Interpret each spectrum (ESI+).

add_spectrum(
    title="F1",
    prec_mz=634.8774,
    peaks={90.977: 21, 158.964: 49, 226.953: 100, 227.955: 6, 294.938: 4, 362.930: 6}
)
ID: Likely inorganic or metal-containing ion. Observed at 11.6 min.

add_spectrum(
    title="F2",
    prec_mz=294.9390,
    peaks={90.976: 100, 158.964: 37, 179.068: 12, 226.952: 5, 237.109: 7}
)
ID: Likely inorganic or metal-containing ion. Observed at 11.5 min.

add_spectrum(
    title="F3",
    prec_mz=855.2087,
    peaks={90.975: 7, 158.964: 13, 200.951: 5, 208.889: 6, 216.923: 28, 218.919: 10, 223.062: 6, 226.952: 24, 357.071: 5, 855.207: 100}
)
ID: Likely siloxane background ion. A better scan would help confirm this. Observed at 11.0 min.

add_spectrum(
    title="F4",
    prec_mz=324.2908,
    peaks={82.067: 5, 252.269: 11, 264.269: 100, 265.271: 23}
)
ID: C20H38NO2+; most likely C20H37NO2 as [M+H]+. No structure assigned. A better scan would help confirm this. Observed at 7.3 min.
Annotated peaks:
  264.269 C18H34N+ (C2H4O2 lost)
  252.269 C17H34N+ (C3H4O2 lost)

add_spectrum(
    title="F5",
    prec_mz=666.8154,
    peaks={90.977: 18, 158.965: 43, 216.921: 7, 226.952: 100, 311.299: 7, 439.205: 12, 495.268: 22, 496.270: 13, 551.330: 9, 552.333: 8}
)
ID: Likely inorganic or metal-containing ion. A better scan would help confirm this. Observed at 11.8 min.

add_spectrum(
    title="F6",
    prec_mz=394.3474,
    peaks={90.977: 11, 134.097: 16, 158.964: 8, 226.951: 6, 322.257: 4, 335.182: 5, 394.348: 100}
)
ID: [M+H]+ of C28H43N; best candidate, uncertain: DODPA, CC(C)(C)CC(C)(C)c1ccc(Nc2ccc(C(C)(C)CC(C)(C)C)cc2)cc1. Observed at 10.2 min.

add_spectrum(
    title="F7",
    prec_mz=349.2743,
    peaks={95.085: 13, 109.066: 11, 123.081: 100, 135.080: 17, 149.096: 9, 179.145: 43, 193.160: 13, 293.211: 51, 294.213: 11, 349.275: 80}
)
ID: C22H37O3+; most likely C22H36O3 as [M+H]+. No structure assigned. Observed at 8.9 min.
Annotated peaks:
  349.275 C22H37O3+ (precursor)
  293.211 C18H29O3+ (C4H8 lost)
  193.160 C13H21O+ (C9H16O2 lost)
  149.096 C10H13O+
  135.080 C9H11O+
  123.081 C8H11O+
  95.085 C7H11+
Candidates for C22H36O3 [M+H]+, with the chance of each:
  CCCC=Cc1oc(CCCCCCCCCCC(=O)O)c(C)c1C 0.24
  none of these 0.76

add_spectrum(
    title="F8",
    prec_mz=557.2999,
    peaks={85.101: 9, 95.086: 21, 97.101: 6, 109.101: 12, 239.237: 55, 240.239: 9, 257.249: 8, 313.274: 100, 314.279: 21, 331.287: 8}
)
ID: Tentatively the lipid SQMG 16:0 (C25H48O11S, [M+H]+). Observed at 7.4 min.
Annotated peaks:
  313.274 C19H37O3+
  239.237 C16H31O+
  109.101 C8H13+
  97.101 C7H13+
  95.086 C7H11+
  85.101 C6H13+

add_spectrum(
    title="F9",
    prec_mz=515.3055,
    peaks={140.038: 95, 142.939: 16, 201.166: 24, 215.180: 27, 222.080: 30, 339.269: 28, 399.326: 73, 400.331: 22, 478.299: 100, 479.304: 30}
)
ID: Tentative composition C27H47O7S+. A better scan would help confirm this. Observed at 5.6 min.

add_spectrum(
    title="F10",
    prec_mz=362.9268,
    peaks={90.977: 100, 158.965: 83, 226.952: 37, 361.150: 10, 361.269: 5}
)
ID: Likely inorganic or metal-containing ion. Observed at 11.9 min.

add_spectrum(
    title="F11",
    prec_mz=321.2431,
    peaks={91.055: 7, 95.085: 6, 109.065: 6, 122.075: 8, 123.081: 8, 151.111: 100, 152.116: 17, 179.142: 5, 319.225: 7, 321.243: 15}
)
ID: Tentatively 11-(3,4-dimethyl-5-propylfuran-2-yl)undec-10-enoic acid, CCCc1oc(C=CCCCCCCCCC(=O)O)c(C)c1C or a related isomer (C20H32O3, [M+H]+). Observed at 7.0 min.
Annotated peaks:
  321.243 C20H33O3+ (precursor)
  179.142 C12H19O+ (C8H14O2 lost)
  151.111 C10H15O+ (C10H18O2 lost)
  123.081 C8H11O+ (C12H22O2 lost)
  109.065 C7H9O+
  95.085 C7H11+
  91.055 C7H7+
Candidates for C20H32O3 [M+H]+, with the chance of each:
  11-(3,4-dimethyl-5-propylfuran-2-yl)undec-10-enoic acid, CCCc1oc(C=CCCCCCCCCC(=O)O)c(C)c1C 0.60
  none of these 0.40

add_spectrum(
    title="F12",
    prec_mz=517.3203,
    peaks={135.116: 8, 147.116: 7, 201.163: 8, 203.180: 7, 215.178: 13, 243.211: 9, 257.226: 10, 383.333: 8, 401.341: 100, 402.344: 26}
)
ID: Not annotated. Observed at 6.2 min.

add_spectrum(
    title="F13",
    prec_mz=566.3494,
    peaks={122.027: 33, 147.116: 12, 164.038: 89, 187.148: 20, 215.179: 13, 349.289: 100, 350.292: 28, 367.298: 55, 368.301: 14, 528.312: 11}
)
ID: C31H52NO6S+; most likely C31H51NO6S as [M+H]+. No structure assigned. Observed at 6.3 min.
Annotated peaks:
  367.298 C26H39O+ (C5H13NO5S lost)
  349.289 C26H37+
  215.179 C16H23+
  187.148 C14H19+
  164.038 C5H10NO3S+
  147.116 C11H15+
  122.027 C3H8NO2S+
Candidates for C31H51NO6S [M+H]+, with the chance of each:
  CCC1C(O)C2C3CCC(C(C)CCC(=O)SCC(NC(C)=O)C(=O)O)C3(C)CCC2C2(C)CCC(O)CC12 (in silico) 0.11
  CC(=O)NC(CSCCC(=O)CCC(C)C1CCC2C3C(O)CC4CC(O)CCC4(C)C3CCC12C)C(=O)O (in silico) 0.05
  none of these 0.84

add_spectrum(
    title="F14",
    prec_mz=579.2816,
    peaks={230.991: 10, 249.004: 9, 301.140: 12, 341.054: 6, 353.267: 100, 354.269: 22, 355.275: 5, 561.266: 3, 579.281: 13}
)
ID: Likely the lipid SQMG 16:0 (C25H48O11S, [M+Na]+). Observed at 7.4 min.
Annotated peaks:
  579.281 C25H48NaO11S+ (precursor)
  353.267 C19H38NaO4+
  341.054 C11H17O10S+

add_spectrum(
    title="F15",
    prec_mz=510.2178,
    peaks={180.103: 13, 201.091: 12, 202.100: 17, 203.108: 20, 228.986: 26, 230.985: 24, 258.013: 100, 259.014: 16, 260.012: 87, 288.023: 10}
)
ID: Reads as calcium adduct ion (CaC16H39N4O10Na+). Observed at 6.7 min.

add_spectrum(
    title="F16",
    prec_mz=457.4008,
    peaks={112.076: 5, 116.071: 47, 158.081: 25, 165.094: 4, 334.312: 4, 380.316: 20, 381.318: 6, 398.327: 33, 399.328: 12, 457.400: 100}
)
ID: Tentative formulas, best first: C26H53N2O4+ (score 0.54, explains 61%). Top candidate: [M+H]+ of C26H52N2O4. If C26H53N2O4+: peaks explained: 398.327 C23H44NO4+, 380.316 C23H42NO3+, 158.081 C7H12NO3+, 116.071 C5H10NO2+, 112.076 C6H10NO+. Neutral losses: C3H9N to 398.327. Observed at 6.2 min.

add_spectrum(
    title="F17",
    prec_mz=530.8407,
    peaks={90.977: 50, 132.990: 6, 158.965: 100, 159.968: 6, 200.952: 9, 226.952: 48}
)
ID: Reads as salt cluster ion (C5H9O12Cl2Na7K+). Observed at 11.6 min.

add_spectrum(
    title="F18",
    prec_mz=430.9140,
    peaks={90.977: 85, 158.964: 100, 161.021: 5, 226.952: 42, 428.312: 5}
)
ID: Reads as salt cluster ion (C6H6O12Na7+). Observed at 11.4 min.

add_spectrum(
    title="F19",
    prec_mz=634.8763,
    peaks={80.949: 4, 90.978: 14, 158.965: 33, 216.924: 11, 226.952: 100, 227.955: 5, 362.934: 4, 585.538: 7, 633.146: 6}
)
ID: Likely inorganic or metal-containing ion. Observed at 11.2 min.

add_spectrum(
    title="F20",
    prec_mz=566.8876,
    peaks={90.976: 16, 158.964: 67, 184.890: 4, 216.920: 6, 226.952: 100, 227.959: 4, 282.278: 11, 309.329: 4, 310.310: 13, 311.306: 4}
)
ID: Likely inorganic or metal-containing ion. Observed at 11.1 min.

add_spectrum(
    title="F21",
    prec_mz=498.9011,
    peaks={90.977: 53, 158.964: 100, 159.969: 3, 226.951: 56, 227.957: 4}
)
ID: Reads as salt cluster ion (C7H3O10F6Na6+). Observed at 11.9 min.

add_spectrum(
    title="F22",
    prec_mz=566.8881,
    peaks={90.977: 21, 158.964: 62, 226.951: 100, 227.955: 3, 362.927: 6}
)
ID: Likely inorganic or metal-containing ion. Observed at 11.5 min.

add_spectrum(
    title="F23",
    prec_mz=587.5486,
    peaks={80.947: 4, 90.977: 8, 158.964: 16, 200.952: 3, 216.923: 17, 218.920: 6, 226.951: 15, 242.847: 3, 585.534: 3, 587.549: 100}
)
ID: Likely inorganic or metal-containing ion. Observed at 10.9 min.

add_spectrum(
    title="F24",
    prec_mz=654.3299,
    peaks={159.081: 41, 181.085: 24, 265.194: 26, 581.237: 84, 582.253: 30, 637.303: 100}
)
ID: Neutral losses: NH3 to 637.303. Observed at 8.7 min.

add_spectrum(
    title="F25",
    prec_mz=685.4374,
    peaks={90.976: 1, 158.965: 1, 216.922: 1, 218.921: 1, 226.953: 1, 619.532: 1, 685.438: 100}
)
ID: Composition C42H63NaO4P+; not identified further. This ion alone may not settle the call. Observed at 11.7 min.

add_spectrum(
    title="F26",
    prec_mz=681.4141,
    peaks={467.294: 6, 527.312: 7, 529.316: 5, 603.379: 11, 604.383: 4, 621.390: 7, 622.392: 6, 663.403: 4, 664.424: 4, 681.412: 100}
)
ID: Likely Fucoxanthin, CC(=O)OC1CC(C)(C)C(=C=CC(C)=CC=CC(C)=CC=CC=C(C)C=CC=C(C)C(=O)CC23OC2(C)CC(O)CC3(C)C)C(C)(O)C1 (C42H58O6, [M+Na]+). Likely class: Prenol lipids. Observed at 8.8 min.
Annotated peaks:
  681.412 C42H58NaO6+ (precursor)
  663.403 C42H56NaO5+ (H2O lost)
  621.390 C40H54NaO4+ (C2H4O2 lost)
  603.379 C40H52NaO3+ (C2H6O3 lost)
  527.312 C33H44NaO4+ (C9H14O2 lost)
Candidates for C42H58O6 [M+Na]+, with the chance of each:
  Fucoxanthin, CC(=O)OC1CC(C)(C)C(=C=CC(C)=CC=CC(C)=CC=CC=C(C)C=CC=C(C)C(=O)CC23OC2(C)CC(O)CC3(C)C)C(C)(O)C1 0.78
  CC(=O)OC1CC(C)(C)C2(C=CC(C)=CC=CC(C)=CC=CC=C(C)C=CC=C(C)C(=O)CC34OC3(C)CC(O)CC4(C)C)OC2(C)C1 0.03
  none of these 0.19

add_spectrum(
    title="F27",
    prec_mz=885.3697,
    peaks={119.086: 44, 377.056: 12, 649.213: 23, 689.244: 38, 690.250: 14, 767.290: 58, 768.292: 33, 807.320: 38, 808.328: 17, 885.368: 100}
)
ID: [M+H]+ of C53H58O8P2; best candidate, uncertain: CC(C)(c1ccccc1)c1ccc(OP2(=O)OCC3(CO2)COP(=O)(Oc2ccc(C(C)(C)c4ccccc4)cc2C(C)(C)c2ccccc2)OC3)c(C(C)(C)c2ccccc2)c1. Observed at 9.6 min.
Annotated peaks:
  885.368 C53H59O8P2+ (precursor)
  808.328 C47H54O8P2+•
  807.320 C47H53O8P2+ (C6H6 lost)
  768.292 C51H46O3P2+•
  119.086 C9H11+
Candidates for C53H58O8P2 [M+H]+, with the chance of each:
  CC(C)(c1ccccc1)c1ccc(OP2(=O)OCC3(CO2)COP(=O)(Oc2ccc(C(C)(C)c4ccccc4)cc2C(C)(C)c2ccccc2)OC3)c(C(C)(C)c2ccccc2)c1 0.55
  none of these 0.45

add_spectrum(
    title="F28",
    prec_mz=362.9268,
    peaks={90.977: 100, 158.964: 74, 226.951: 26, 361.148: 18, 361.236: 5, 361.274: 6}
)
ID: Likely inorganic or metal-containing ion. Observed at 11.4 min.

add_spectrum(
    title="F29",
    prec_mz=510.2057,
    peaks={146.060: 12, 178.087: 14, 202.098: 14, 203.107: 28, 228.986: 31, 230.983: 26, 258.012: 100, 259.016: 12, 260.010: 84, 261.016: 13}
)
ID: Not annotated. Observed at 6.8 min.

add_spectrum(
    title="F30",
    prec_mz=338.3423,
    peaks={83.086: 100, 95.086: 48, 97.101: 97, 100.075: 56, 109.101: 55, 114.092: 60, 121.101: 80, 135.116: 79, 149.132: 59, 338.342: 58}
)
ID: C22H44NO+; most likely C22H43NO as [M+H]+. No structure assigned. Observed at 9.8 min.
Annotated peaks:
  338.342 C22H44NO+ (precursor)
  149.132 C11H17+ (C11H27NO lost)
  135.116 C10H15+
  121.101 C9H13+
  114.092 C6H12NO+
  109.101 C8H13+
  100.075 C5H10NO+
  97.101 C7H13+
  95.086 C7H11+
  83.086 C6H11+

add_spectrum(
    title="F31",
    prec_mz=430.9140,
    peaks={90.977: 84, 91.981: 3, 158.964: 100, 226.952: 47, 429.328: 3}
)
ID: Reads as salt cluster ion (C6H6O12Na7+). Observed at 11.9 min.

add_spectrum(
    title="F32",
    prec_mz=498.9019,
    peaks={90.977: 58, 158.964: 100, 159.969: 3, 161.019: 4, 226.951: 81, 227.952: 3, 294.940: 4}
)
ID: Reads as salt cluster ion (C7H3O10F6Na6+). Observed at 11.5 min.

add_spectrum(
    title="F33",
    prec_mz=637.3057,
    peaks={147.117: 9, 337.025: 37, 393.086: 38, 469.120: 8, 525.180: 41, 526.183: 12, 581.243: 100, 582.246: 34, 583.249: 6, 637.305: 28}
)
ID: Tentative composition C33H51O8P2+. Observed at 8.7 min.
Annotated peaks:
  637.305 C33H51O8P2+ (precursor)
  581.243 C29H43O8P2+ (C4H8 lost)
  525.180 C25H35O8P2+ (C8H16 lost)
  393.086 C15H23O8P2+
  147.117 C11H15+
Candidates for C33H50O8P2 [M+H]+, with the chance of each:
  CC(C)(C)c1ccc(OP2(=O)OCC3(CO2)COP(=O)(Oc2ccc(C(C)(C)C)cc2C(C)(C)C)OC3)c(C(C)(C)C)c1 0.47
  none of these 0.53

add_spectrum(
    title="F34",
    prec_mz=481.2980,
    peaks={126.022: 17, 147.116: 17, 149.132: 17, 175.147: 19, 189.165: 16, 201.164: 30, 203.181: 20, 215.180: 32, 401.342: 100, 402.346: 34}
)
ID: C27H45O5S+; most likely C27H48O7S as [M+H-2H2O]+. No structure assigned. Likely class: Steroids and steroid derivatives. Observed at 6.2 min.
Annotated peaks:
  401.342 C27H45O2+ (SO3 lost)
  215.180 C16H23+
  201.164 C15H21+
  189.165 C14H21+
  149.132 C11H17+
  147.116 C11H15+

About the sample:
Species: Kyphosus
MS platform: maXis
Run details: extract: 50% MeOH/H2O; material: gut digesta; gut section: midgut 3; method: polar C18, ESI positive, DDA, maXis HD
Title: Fishgut Samples from Kona June 2019
Keywords: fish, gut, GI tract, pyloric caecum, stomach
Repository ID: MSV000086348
